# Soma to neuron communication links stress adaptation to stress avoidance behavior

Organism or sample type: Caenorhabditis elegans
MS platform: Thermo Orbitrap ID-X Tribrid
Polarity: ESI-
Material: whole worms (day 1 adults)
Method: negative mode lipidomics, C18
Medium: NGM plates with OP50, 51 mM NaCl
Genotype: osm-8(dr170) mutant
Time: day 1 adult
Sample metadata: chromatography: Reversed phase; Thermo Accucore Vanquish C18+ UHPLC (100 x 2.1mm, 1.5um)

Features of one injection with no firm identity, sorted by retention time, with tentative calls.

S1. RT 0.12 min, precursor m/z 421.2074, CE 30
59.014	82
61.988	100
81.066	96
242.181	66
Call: Tentative composition C19H33O10-. Much of the strong signal is not assigned to this ion.

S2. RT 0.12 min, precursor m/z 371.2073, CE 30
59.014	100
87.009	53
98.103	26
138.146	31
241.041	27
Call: Tentative composition C19H31O7-. Confidence 0.90. The spectrum may be mixed.

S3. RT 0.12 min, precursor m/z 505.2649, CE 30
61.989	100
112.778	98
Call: Tentative composition C24H41O11-. Another ion of the same compound would help confirm this. Much of the strong signal is not assigned to this ion.

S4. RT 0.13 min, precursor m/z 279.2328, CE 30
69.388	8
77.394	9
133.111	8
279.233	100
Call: Ion formula C18H31O2-; adduct and structure open. This scan alone may not settle the call.

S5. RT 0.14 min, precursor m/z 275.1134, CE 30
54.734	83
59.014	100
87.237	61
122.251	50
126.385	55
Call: Ion formula C12H19O7-; adduct and structure open. This scan alone may not settle the call. Much of the strong signal is not assigned to this ion. The spectrum may be mixed.

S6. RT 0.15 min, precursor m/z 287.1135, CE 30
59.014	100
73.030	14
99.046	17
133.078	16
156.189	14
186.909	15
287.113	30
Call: Peaks explained: 99.046 C5H7O2-, 73.030 C3H5O2-, 59.014 C2H3O2-. Tentative composition C13H19O7-. Confidence 0.66.

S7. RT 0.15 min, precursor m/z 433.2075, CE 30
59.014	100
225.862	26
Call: Tentative composition C20H33O10-. This scan alone may not settle the call. Confidence 0.88.

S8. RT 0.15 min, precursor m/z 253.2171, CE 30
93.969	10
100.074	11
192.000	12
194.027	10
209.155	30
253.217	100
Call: Ion C16H29O2-, likely [M-H]- of C16H30O2; structure open. The spectrum may be mixed.
